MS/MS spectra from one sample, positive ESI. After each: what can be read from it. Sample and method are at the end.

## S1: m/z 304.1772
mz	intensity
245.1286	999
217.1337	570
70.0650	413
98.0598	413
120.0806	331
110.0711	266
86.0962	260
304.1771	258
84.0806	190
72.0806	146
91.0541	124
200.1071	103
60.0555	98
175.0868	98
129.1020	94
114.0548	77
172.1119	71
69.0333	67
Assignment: [M+H]+ of C15H21N5O2; a weak lead is N=C(N)NCCCC1NC(=O)C(Cc2ccccc2)NC1=O or something close to it. Likely class: Carboxylic acids and derivatives. (p = 0.53). Elutes at 2.2 min.
Annotated peaks: m/z 69.0333 C4H5O+ | m/z 70.0650 C4H8N+ | m/z 72.0806 C4H10N+ | m/z 84.0806 C5H10N+ | m/z 86.0962 C5H12N+ | m/z 91.0541 C7H7+ | m/z 98.0598 C5H8NO+ | m/z 110.0711 C5H8N3+ | m/z 114.0548 C5H8NO2+ | m/z 120.0806 C8H10N+ | m/z 129.1020 C6H13N2O+ | m/z 172.1119 C12H14N+ | m/z 175.0868 C10H11N2O+ | m/z 200.1071 C13H14NO+ | m/z 217.1337 C13H17N2O+ (C2H5N3O lost) | m/z 245.1286 C14H17N2O2+ (CH5N3 lost) | m/z 304.1771 C15H22N5O2+ precursor
Possible structures for C15H21N5O2 [M+H]+ (probability): 53% N=C(N)NCCCC1NC(=O)C(Cc2ccccc2)NC1=O | 3% CC1(CCNC(=N)N)NC(=O)C(Cc2ccccc2)NC1=O (in silico) | 44% something else

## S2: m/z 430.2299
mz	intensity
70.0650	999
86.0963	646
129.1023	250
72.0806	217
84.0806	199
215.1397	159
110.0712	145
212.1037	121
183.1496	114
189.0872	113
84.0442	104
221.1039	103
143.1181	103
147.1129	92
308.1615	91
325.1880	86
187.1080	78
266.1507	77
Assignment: C18H32N5O7+; most likely C18H31N5O7 as [M+H]+. No structure assigned. A better scan would help confirm this. (p = 0.90). Elutes at 2.0 min.
Annotated peaks: m/z 70.0650 C4H8N+ | m/z 72.0806 C4H10N+ | m/z 84.0442 C4H6NO+ | m/z 84.0806 C5H10N+ | m/z 86.0963 C5H12N+ | m/z 110.0712 C5H8N3+ | m/z 129.1023 C6H13N2O+ | m/z 143.1181 C7H15N2O+ | m/z 147.1129 C6H15N2O2+ | m/z 183.1496 C10H19N2O+ | m/z 187.1080 C8H15N2O3+ | m/z 189.0872 C7H13N2O4+ | m/z 212.1037 C9H14N3O3+ | m/z 215.1397 C10H19N2O3+ | m/z 221.1039 C10H13N4O2+ | m/z 266.1507 C13H20N3O3+

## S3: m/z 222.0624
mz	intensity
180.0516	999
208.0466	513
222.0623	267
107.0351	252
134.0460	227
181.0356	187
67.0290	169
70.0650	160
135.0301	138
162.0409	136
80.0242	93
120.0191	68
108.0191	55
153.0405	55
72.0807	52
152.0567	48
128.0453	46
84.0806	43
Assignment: [M+H]+ of C8H7N5O3; a weak lead is COC(=O)c1cnc2nc(N)[nH]c(=O)c2n1 or something close to it. Likely class: Pteridines and derivatives. (p = 0.51). Elutes at 2.1 min.
Annotated peaks: m/z 67.0290 C3H3N2+ | m/z 80.0242 C3H2N3+ | m/z 107.0351 C4H3N4+ | m/z 108.0191 C4H2N3O+ | m/z 128.0453 C4H6N3O2+ (C4H2N2O lost) | m/z 134.0460 C5H4N5+ (C3H4O3 lost) | m/z 135.0301 C5H3N4O+ (C3H5NO2 lost) | m/z 152.0567 C5H6N5O+ (C3H2O2 lost) | m/z 153.0405 C5H5N4O2+ (C3H3NO lost) | m/z 162.0409 C6H4N5O+ (C2H4O2 lost) | m/z 180.0516 C6H6N5O2+ (C2H2O lost) | m/z 181.0356 C6H5N4O3+ (C2H3N lost) | m/z 208.0466 C7H6N5O3+ (CH2 lost) | m/z 222.0623 C8H8N5O3+ precursor
Possible structures for C8H7N5O3 [M+H]+ (probability): 33% COC(=O)c1cnc2nc(N)[nH]c(=O)c2n1 | 67% something else

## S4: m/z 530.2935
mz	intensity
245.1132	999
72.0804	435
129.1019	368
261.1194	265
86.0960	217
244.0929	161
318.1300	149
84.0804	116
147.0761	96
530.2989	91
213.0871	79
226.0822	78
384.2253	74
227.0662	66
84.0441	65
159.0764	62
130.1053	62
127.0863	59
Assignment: Ion formula probably C22H40N7O8+. (p = 0.60). Elutes at 2.3 min.
Annotated peaks: m/z 72.0804 C4H10N+ | m/z 84.0441 C4H6NO+ | m/z 84.0804 C5H10N+ | m/z 86.0960 C5H12N+ | m/z 127.0863 C6H11N2O+ | m/z 129.1019 C6H13N2O+ | m/z 147.0761 C5H11N2O3+ | m/z 159.0764 C6H11N2O3+ | m/z 213.0871 C9H13N2O4+ | m/z 226.0822 C9H12N3O4+ | m/z 227.0662 C9H11N2O5+ | m/z 244.0929 C9H14N3O5+ | m/z 245.1132 C10H17N2O5+ | m/z 261.1194 C9H17N4O5+ | m/z 318.1300 C12H20N3O7+ | m/z 530.2989 C22H40N7O8+ precursor
Possible structures for C22H39N7O8 [M+H]+ (probability): 10% CCC(C)C(N)C(=O)NCC(=O)NC(C(=O)NC(CC(N)=O)C(=O)NC(CCC(N)=O)C(=O)O)C(C)C | 8% CCC(C)C(NC(=O)C(NC(=O)CNC(=O)CNC(=O)CN)C(C)C)C(=O)NC(CCC(N)=O)C(=O)O | 82% something else

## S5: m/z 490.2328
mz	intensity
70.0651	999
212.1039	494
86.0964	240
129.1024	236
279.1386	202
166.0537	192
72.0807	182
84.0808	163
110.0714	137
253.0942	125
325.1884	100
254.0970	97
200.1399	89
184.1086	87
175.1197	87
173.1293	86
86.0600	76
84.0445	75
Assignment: Ion formula probably C20H36N5O7S+. (p = 0.53). Elutes at 2.0 min.
Annotated peaks: m/z 70.0651 C4H8N+ | m/z 72.0807 C4H10N+ | m/z 84.0445 C4H6NO+ | m/z 84.0808 C5H10N+ | m/z 86.0600 C4H8NO+ | m/z 86.0964 C5H12N+ | m/z 110.0714 C5H8N3+ | m/z 129.1024 C6H13N2O+ | m/z 166.0537 C5H12NO3S+ | m/z 173.1293 C8H17N2O2+ | m/z 175.1197 C6H15N4O2+ | m/z 184.1086 C8H14N3O2+ | m/z 200.1399 C9H18N3O2+

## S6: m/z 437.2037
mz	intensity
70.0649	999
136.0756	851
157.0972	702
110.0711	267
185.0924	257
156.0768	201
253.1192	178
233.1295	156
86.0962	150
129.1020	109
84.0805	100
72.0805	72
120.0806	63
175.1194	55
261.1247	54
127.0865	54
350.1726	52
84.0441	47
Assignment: C20H29N4O7+; most likely C20H28N4O7 as [M+H]+. No structure assigned. (p = 0.84). Elutes at 2.0 min.
Annotated peaks: m/z 70.0649 C4H8N+ | m/z 72.0805 C4H10N+ | m/z 84.0441 C4H6NO+ | m/z 84.0805 C5H10N+ | m/z 86.0962 C5H12N+ | m/z 110.0711 C5H8N3+ | m/z 120.0806 C8H10N+ | m/z 127.0865 C6H11N2O+ | m/z 129.1020 C6H13N2O+ | m/z 136.0756 C8H10NO+ | m/z 156.0768 C6H10N3O2+ | m/z 157.0972 C7H13N2O2+ | m/z 175.1194 C6H15N4O2+ | m/z 185.0924 C8H13N2O3+ | m/z 253.1192 C12H17N2O4+
Possible structures for C20H28N4O7 [M+H]+ (probability): 8% CC(NC(=O)C(Cc1ccc(O)cc1)NC(=O)C1CCCN1C(=O)C(N)CO)C(=O)O (in silico) | 3% CC(NC(=O)C(CO)NC(=O)C1CCCN1C(=O)C(N)Cc1ccc(O)cc1)C(=O)O (in silico) | 89% something else

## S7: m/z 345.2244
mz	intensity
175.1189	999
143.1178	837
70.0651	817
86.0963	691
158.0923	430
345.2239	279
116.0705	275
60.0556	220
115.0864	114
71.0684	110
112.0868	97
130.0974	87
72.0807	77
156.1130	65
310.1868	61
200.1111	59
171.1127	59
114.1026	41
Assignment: [M+H]+ of C14H28N6O4; a weak lead is Gly-Ile-Arg, CCC(C)C(NC(=O)CN)C(=O)NC(CCCN=C(N)N)C(=O)O or something close to it. Likely class: Polypeptides. (p = 0.52). Elutes at 2.1 min.
Annotated peaks: m/z 70.0651 C4H8N+ | m/z 72.0807 C4H10N+ | m/z 86.0963 C5H12N+ | m/z 112.0868 C5H10N3+ | m/z 114.1026 C5H12N3+ | m/z 115.0864 C5H11N2O+ | m/z 116.0705 C5H10NO2+ | m/z 130.0974 C5H12N3O+ | m/z 143.1178 C7H15N2O+ | m/z 156.1130 C7H14N3O+ | m/z 158.0923 C6H12N3O2+ | m/z 171.1127 C8H15N2O2+ | m/z 175.1189 C6H15N4O2+ | m/z 310.1868 C14H24N5O3+ (H2O + NH3 lost) | m/z 345.2239 C14H29N6O4+ precursor

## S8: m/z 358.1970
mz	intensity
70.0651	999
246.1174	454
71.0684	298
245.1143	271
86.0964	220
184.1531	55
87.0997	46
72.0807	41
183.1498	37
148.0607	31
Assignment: [M+H]+ of C16H27N3O6; a weak lead is Ile-Pro-Glu, CCC(C)C(N)C(=O)N1CCCC1C(=O)NC(CCC(=O)O)C(=O)O or something close to it. (p = 0.52). Elutes at 2.2 min.
Annotated peaks: m/z 70.0651 C4H8N+ | m/z 72.0807 C4H10N+ | m/z 86.0964 C5H12N+ | m/z 245.1143 C10H17N2O5+
Possible structures for C16H27N3O6 [M+H]+ (probability): 12% Ile-Pro-Glu, CCC(C)C(N)C(=O)N1CCCC1C(=O)NC(CCC(=O)O)C(=O)O | 10% Leu-Pro-Glu, CC(C)CC(N)C(=O)N1CCCC1C(=O)NC(CCC(=O)O)C(=O)O | 78% something else

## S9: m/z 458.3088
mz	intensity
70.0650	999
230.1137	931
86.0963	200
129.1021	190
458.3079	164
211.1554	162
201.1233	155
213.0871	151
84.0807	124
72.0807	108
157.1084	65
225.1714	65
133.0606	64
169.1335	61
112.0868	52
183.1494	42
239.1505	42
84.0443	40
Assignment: Ion formula probably C20H40N7O5+. (p = 0.70). Elutes at 2.1 min.
Annotated peaks: m/z 70.0650 C4H8N+ | m/z 72.0807 C4H10N+ | m/z 84.0443 C4H6NO+ | m/z 84.0807 C5H10N+ | m/z 86.0963 C5H12N+ | m/z 112.0868 C5H10N3+ | m/z 129.1021 C6H13N2O+ | m/z 133.0606 C4H9N2O3+ | m/z 157.1084 C6H13N4O+ | m/z 169.1335 C9H17N2O+ | m/z 183.1494 C10H19N2O+ | m/z 201.1233 C9H17N2O3+ | m/z 211.1554 C10H19N4O+ | m/z 213.0871 C9H13N2O4+ | m/z 225.1714 C11H21N4O+ | m/z 239.1505 C11H19N4O2+ | m/z 458.3079 C20H40N7O5+ precursor

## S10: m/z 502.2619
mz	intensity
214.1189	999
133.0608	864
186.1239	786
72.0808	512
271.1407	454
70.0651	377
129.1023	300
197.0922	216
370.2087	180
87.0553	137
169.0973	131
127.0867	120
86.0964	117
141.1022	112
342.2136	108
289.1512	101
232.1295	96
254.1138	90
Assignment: Low-mass fragments fit 169.0973 C8H13N2O2+, 141.1022 C7H13N2O+, 129.1023 C6H13N2O+, 127.0867 C6H11N2O+, 87.0553 C3H7N2O+, 86.0964 C5H12N+, 72.0808 C4H10N+, 70.0651 C4H8N+. Elutes at 2.0 min.

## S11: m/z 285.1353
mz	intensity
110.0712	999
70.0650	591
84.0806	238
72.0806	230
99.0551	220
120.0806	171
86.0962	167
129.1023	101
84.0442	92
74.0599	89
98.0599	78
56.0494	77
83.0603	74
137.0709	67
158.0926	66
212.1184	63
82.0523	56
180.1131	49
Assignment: [M+H]+ of C15H16N4O2; a weak lead is CYCLO(-HIS-PHE), O=C1NC(Cc2cnc[nH]2)C(=O)NC1Cc1ccccc1 or something close to it. Likely class: Carboxylic acids and derivatives. (p = 0.60). Elutes at 2.2 min.
Annotated peaks: m/z 56.0494 C3H6N+ | m/z 70.0650 C4H8N+ | m/z 72.0806 C4H10N+ | m/z 74.0599 C3H8NO+ | m/z 83.0603 C4H7N2+ | m/z 84.0442 C4H6NO+ | m/z 84.0806 C5H10N+ | m/z 86.0962 C5H12N+ | m/z 98.0599 C5H8NO+ | m/z 99.0551 C4H7N2O+ | m/z 110.0712 C5H8N3+ | m/z 120.0806 C8H10N+ | m/z 137.0709 C7H9N2O+ | m/z 158.0926 C6H12N3O2+ | m/z 180.1131 C9H14N3O+ | m/z 212.1184 C13H14N3+ (C2H3NO2 lost)
Possible structures (probability): 60% CYCLO(-HIS-PHE), O=C1NC(Cc2cnc[nH]2)C(=O)NC1Cc1ccccc1 as [M+H]+ | 5% Phe-his, NC(Cc1ccccc1)C(=O)NC(Cc1cnc[nH]1)C(=O)O as [M+H-H2O]+ | 35% something else

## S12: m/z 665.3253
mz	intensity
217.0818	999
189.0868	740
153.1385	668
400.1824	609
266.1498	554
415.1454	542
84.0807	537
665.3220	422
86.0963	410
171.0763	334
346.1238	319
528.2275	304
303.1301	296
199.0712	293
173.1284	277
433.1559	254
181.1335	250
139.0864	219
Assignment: Low-mass fragments fit 173.1284 C8H17N2O2+, 171.0763 C7H11N2O3+, 153.1385 C9H17N2+, 139.0864 C7H11N2O+, 86.0963 C5H12N+, 84.0807 C5H10N+. Elutes at 2.3 min.

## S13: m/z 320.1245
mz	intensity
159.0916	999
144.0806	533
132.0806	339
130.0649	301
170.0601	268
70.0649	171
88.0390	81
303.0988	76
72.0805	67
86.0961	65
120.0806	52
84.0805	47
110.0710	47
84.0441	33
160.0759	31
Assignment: [M+H]+ of C15H17N3O5; a weak lead is Tryptophyl-Aspartate, NC(Cc1c[nH]c2ccccc12)C(=O)NC(CC(=O)O)C(=O)O or something close to it. Likely class: Carboxylic acids and derivatives. (p = 0.70). Elutes at 2.2 min.
Annotated peaks: m/z 70.0649 C4H8N+ | m/z 72.0805 C4H10N+ | m/z 84.0805 C5H10N+ | m/z 86.0961 C5H12N+ | m/z 88.0390 C3H6NO2+ | m/z 110.0710 C5H8N3+ | m/z 120.0806 C8H10N+ | m/z 130.0649 C9H8N+ | m/z 132.0806 C9H10N+ | m/z 144.0806 C10H10N+ | m/z 159.0916 C10H11N2+ | m/z 170.0601 C11H8NO+ | m/z 303.0988 C15H15N2O5+ (NH3 lost)
Possible structures for C15H17N3O5 [M+H]+ (probability): 70% Tryptophyl-Aspartate, NC(Cc1c[nH]c2ccccc12)C(=O)NC(CC(=O)O)C(=O)O | 30% something else

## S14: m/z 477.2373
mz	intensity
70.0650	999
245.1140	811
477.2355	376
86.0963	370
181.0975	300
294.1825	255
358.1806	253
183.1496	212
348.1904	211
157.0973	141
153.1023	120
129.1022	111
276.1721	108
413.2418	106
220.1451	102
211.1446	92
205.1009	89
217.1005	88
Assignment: Ranked ion formulas (unconfirmed): C28H33N2O5+ (score 0.13, explains 95%). Low-mass fragments fit 157.0973 C7H13N2O2+, 153.1023 C8H13N2O+, 129.1022 C6H13N2O+, 86.0963 C5H12N+, 70.0650 C4H8N+. Elutes at 2.2 min.

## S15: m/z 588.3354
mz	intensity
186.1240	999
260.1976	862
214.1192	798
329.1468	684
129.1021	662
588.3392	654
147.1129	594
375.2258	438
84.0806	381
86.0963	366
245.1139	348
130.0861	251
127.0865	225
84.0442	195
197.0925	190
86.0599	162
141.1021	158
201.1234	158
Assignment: Low-mass fragments fit 147.1129 C6H15N2O2+, 141.1021 C7H13N2O+, 130.0861 C6H12NO2+, 129.1021 C6H13N2O+, 127.0865 C6H11N2O+, 86.0963 C5H12N+, 86.0599 C4H8NO+, 84.0806 C5H10N+, 84.0442 C4H6NO+. Elutes at 2.2 min.

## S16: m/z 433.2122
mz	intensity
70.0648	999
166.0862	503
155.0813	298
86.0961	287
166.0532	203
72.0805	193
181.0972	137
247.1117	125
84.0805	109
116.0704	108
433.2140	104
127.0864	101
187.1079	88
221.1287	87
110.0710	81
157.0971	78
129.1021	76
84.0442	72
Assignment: Ranked ion formulas (unconfirmed): C26H29N2O4+ (score 0.69, explains 96%); C18H33N4O6S+ (score 0.15, explains 100%). The first would be C26H28N2O4 as [M+H]+. If C26H29N2O4+: peaks explained: 247.1117 C18H15O+, 221.1287 C12H17N2O2+, 187.1079 C8H15N2O3+, 181.0972 C9H13N2O2+, 166.0862 C9H12NO2+, 157.0971 C7H13N2O2+, 155.0813 C7H11N2O2+, 129.1021 C6H13N2O+, 127.0864 C6H11N2O+, 116.0704 C5H10NO2+, 86.0961 C5H12N+, 84.0805 C5H10N+, 84.0442 C4H6NO+, 72.0805 C4H10N+, 70.0648 C4H8N+. Elutes at 2.3 min.

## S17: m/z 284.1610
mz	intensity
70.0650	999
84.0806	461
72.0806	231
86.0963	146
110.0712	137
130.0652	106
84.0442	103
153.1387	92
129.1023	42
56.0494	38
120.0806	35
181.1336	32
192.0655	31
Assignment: Ion formula probably C13H22N3O4+. Another ion of the same compound would help confirm this. (p = 0.66). Elutes at 2.0 min.
Annotated peaks: m/z 70.0650 C4H8N+ | m/z 72.0806 C4H10N+ | m/z 84.0442 C4H6NO+ | m/z 84.0806 C5H10N+ | m/z 86.0963 C5H12N+ | m/z 110.0712 C5H8N3+ | m/z 129.1023 C6H13N2O+ | m/z 130.0652 C9H8N+ | m/z 153.1387 C9H17N2+

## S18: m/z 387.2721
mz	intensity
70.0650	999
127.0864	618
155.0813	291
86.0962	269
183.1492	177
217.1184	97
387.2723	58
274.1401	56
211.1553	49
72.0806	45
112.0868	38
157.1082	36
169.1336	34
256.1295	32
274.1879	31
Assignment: C17H35N6O4+; most likely C17H34N6O4 as [M+H]+. No structure assigned. Likely class: Polypeptides. A better scan would help confirm this. (p = 0.89). Elutes at 2.2 min.
Annotated peaks: m/z 70.0650 C4H8N+ | m/z 72.0806 C4H10N+ | m/z 86.0962 C5H12N+ | m/z 127.0864 C6H11N2O+ | m/z 155.0813 C7H11N2O2+ | m/z 183.1492 C10H19N2O+ | m/z 211.1553 C10H19N4O+ | m/z 217.1184 C9H17N2O4+ | m/z 387.2723 C17H35N6O4+ precursor
Possible structures for C17H34N6O4 [M+H]+ (probability): 13% Arg-Val-Ile, CCC(C)C(NC(=O)C(NC(=O)C(N)CCCN=C(N)N)C(C)C)C(=O)O | 8% Arg-Val-Leu, CC(C)CC(NC(=O)C(NC(=O)C(N)CCCN=C(N)N)C(C)C)C(=O)O | 79% something else

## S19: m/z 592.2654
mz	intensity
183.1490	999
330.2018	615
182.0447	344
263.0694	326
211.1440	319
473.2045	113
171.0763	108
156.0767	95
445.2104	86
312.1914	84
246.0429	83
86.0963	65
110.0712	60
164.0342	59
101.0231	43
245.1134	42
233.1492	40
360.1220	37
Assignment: Ranked ion formulas (unconfirmed): C32H38N3O8+ (score 0.09, explains 100%). Low-mass fragments fit 171.0763 C7H11N2O3+, 156.0767 C6H10N3O2+, 110.0712 C5H8N3+, 86.0963 C5H12N+. Elutes at 2.3 min.

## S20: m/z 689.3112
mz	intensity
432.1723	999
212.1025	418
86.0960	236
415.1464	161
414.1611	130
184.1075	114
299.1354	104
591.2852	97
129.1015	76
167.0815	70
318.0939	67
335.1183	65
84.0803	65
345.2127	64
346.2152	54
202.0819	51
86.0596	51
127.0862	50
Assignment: Low-mass fragments fit 167.0815 C8H11N2O2+, 86.0960 C5H12N+, 86.0596 C4H8NO+, 84.0803 C5H10N+. Elutes at 2.1 min.

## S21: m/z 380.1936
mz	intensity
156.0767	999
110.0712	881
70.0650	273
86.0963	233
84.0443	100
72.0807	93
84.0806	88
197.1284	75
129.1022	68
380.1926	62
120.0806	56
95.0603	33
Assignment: Ion formula probably C17H26N5O5+. (p = 0.74). Elutes at 2.2 min.
Annotated peaks: m/z 70.0650 C4H8N+ | m/z 72.0807 C4H10N+ | m/z 84.0443 C4H6NO+ | m/z 84.0806 C5H10N+ | m/z 86.0963 C5H12N+ | m/z 110.0712 C5H8N3+ | m/z 120.0806 C8H10N+ | m/z 129.1022 C6H13N2O+ | m/z 156.0767 C6H10N3O2+ | m/z 197.1284 C10H17N2O2+ | m/z 380.1926 C17H26N5O5+ precursor

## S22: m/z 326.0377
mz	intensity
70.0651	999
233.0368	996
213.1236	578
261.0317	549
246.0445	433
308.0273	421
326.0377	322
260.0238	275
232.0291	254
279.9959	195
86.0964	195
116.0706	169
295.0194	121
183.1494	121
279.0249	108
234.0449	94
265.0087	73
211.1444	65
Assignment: Tentatively Urothion, CSc1c(C(O)CO)sc2nc3nc(N)[nH]c(=O)c3nc12 (C11H11N5O3S2, [M+H]+). (p = 0.70). Elutes at 2.3 min.
Annotated peaks: m/z 70.0651 C4H8N+ | m/z 232.0291 C9H6N5OS+ (C2H6O2S lost) | m/z 234.0449 C9H8N5OS+ (C2H4O2S lost) | m/z 246.0445 C10H8N5OS+ (CH4O2S lost) | m/z 260.0238 C10H6N5O2S+ (CH6OS lost) | m/z 261.0317 C10H7N5O2S+• | m/z 279.0249 C10H9N5OS2+• | m/z 279.9959 C9H6N5O2S2+ (C2H6O lost) | m/z 295.0194 C10H9N5O2S2+• | m/z 308.0273 C11H10N5O2S2+ (H2O lost) | m/z 326.0377 C11H12N5O3S2+ precursor
Possible structures for C11H11N5O3S2 [M+H]+ (probability): 70% Urothion, CSc1c(C(O)CO)sc2nc3nc(N)[nH]c(=O)c3nc12 | 30% something else

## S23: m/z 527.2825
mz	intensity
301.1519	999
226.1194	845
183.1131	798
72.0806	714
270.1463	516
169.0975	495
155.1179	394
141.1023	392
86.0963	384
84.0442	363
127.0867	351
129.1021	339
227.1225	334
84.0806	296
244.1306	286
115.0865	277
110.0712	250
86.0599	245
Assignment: C23H39N6O8+; most likely C23H38N6O8 as [M+H]+. No structure assigned. Likely class: Polypeptides. A better scan would help confirm this. (p = 0.89). Elutes at 2.1 min.
Annotated peaks: m/z 72.0806 C4H10N+ | m/z 84.0442 C4H6NO+ | m/z 84.0806 C5H10N+ | m/z 86.0599 C4H8NO+ | m/z 86.0963 C5H12N+ | m/z 110.0712 C5H8N3+ | m/z 115.0865 C5H11N2O+ | m/z 127.0867 C6H11N2O+ | m/z 129.1021 C6H13N2O+ | m/z 141.1023 C7H13N2O+ | m/z 155.1179 C8H15N2O+ | m/z 169.0975 C8H13N2O2+ | m/z 183.1131 C9H15N2O2+ | m/z 226.1194 C10H16N3O3+
Possible structures for C23H38N6O8 [M+H]+ (probability): 8% CC(C)CC(NC(=O)CN)C(=O)NC(C)C(=O)NCC(=O)N1CCCC1C(=O)N1C(O)CCC1C(=O)O | 4% CC(C)CC(NC(=O)CN)C(=O)NC(C)C(=O)NCC(=O)N1CCCC1C(=O)N1CC(O)CC1C(=O)O (in silico) | 88% something else

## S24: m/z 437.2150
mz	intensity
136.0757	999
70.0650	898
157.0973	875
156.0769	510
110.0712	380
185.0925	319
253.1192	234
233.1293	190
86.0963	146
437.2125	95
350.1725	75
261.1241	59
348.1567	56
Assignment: C19H29N6O6+; most likely C19H30N6O7 as [M+H-H2O]+. No structure assigned. Likely class: Polypeptides. A better scan would help confirm this. (p = 0.86). Elutes at 2.0 min.
Annotated peaks: m/z 70.0650 C4H8N+ | m/z 86.0963 C5H12N+ | m/z 110.0712 C5H8N3+ | m/z 136.0757 C8H10NO+ | m/z 156.0769 C6H10N3O2+ | m/z 157.0973 C7H13N2O2+ | m/z 185.0925 C8H13N2O3+ | m/z 233.1293 C13H17N2O2+ | m/z 253.1192 C12H17N2O4+ | m/z 261.1241 C14H17N2O3+ | m/z 348.1567 C17H22N3O5+ (C2H7N3O lost) | m/z 350.1725 C17H24N3O5+ (C2H5N3O lost) | m/z 437.2125 C19H29N6O6+ precursor
Possible structures for C19H30N6O7 [M+H-H2O]+ (probability): 11% CCC(C)C(NC(=O)CNC(=O)C(N)CCC(=O)O)C(=O)NC(Cc1cnc[nH]1)C(=O)O (in silico) | 89% something else

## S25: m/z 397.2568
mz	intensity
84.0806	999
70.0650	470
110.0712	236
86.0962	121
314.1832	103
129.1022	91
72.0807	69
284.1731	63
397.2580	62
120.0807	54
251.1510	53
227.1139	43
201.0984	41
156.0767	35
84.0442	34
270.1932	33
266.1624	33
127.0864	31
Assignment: Ion formula probably C18H33N6O4+. The call may need more than this one scan. (p = 0.51). Elutes at 2.2 min.
Annotated peaks: m/z 70.0650 C4H8N+ | m/z 72.0807 C4H10N+ | m/z 84.0806 C5H10N+ | m/z 86.0962 C5H12N+ | m/z 110.0712 C5H8N3+ | m/z 120.0807 C8H10N+ | m/z 129.1022 C6H13N2O+ | m/z 201.0984 C7H13N4O3+ | m/z 227.1139 C9H15N4O3+ | m/z 251.1510 C12H19N4O2+ | m/z 314.1832 C13H24N5O4+ (C5H9N lost) | m/z 397.2580 C18H33N6O4+ precursor

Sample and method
Species: Burkholderia
MS platform: Orbitrap ID-X
Run details: medium: M20; method: Orbitrap ID-X LC-MS/MS; extract: XAD resin
Title: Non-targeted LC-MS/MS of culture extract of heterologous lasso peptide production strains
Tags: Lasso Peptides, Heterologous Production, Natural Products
